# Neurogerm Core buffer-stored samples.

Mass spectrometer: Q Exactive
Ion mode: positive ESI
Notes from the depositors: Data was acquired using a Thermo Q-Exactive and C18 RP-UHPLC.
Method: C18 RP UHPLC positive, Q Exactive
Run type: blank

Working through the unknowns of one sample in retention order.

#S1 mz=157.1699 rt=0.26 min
58.0656 82 C3H8N+ (C6H13N lost)
78.9972 4
84.9597 6
97.0076 28
106.9919 28
111.9683 7
125.0025 78
140.1433 83 C9H18N+ (NH3 lost)
141.1469 5
157.1700 100 C9H21N2+ precursor
-> [M+H]+ of C9H20N2; a weak lead is 4-Amino-2,2,6,6-tetramethylpyridine, CC1(C)CC(N)CC(C)(C)N1 or something close to it.
Possible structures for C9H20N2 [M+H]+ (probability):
  4-Amino-2,2,6,6-tetramethylpyridine, CC1(C)CC(N)CC(C)(C)N1, p=49%
  none of these, p=51%

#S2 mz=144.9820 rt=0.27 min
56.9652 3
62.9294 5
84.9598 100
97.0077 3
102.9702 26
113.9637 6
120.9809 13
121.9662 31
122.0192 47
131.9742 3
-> Likely inorganic or metal-containing ion.

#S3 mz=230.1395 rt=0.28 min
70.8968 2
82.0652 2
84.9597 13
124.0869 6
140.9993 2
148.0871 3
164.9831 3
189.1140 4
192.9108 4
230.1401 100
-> Ion formula probably C12H16N5+. This spectrum alone may not be enough to confirm it.

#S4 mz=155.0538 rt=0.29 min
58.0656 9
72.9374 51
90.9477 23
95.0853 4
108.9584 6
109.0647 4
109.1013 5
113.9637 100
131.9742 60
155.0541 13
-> Likely inorganic or metal-containing ion.

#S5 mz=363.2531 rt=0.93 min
57.0704 100 C4H9+
90.9769 11
94.1299 5
149.0235 94 C8H5O3+
299.3274 7
-> C22H35O4+; most likely C22H34O4 as [M+H]+. No structure assigned. Likely class: Benzene and substituted derivatives.
Possible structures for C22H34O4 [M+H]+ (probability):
  Diisoheptyl phthalate, CC(C)CCCCOC(=O)c1ccccc1C(=O)OCCCCC(C)C, p=23%
  Diheptyl phthalate, CCCCCCCOC(=O)c1ccccc1C(=O)OCCCCCCC, p=18%
  none of these, p=59%

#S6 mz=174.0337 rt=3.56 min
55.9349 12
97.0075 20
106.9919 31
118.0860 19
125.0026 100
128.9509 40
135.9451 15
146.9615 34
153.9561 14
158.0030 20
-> No annotation.

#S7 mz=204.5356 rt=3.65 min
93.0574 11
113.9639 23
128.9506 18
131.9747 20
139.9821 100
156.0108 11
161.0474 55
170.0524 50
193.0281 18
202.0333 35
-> Unknown.

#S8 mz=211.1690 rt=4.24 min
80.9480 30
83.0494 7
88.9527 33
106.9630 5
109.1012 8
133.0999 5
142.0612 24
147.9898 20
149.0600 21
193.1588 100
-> Composition C13H23O2+; not identified further. Some main peaks are unassigned, so the spectrum may be mixed.
